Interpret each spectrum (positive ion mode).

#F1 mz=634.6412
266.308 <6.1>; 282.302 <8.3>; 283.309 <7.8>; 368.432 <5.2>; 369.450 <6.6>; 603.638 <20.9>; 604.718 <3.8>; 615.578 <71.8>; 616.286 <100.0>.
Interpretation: Tentative composition C42H82NO2+. The selected precursor is its M+2 isotope peak. tR 25.5 min.

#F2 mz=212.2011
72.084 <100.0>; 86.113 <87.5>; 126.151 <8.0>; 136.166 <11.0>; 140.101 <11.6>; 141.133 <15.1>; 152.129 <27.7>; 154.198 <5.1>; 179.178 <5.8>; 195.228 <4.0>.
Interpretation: Tentative composition C13H26NO+. Some main peaks are unassigned, so the spectrum may be mixed. tR 25.4 min.

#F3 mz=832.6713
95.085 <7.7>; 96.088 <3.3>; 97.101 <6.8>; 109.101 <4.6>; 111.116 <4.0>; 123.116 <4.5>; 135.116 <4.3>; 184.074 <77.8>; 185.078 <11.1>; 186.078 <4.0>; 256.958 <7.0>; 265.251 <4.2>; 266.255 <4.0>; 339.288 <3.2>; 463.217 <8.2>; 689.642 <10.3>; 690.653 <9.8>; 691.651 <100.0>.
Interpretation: Tentative composition C47H93NO8P+. The selected precursor is its M+2 isotope peak. Estimated probability 0.74. tR 25.3 min.

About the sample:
Organism or sample type: Homo sapiens
MS platform: LTQ Orbitrap Velos
Strain: HEK293T
Time: 48 h
Material: cells
Treatment: viral protein NSP2 plasmid
Title: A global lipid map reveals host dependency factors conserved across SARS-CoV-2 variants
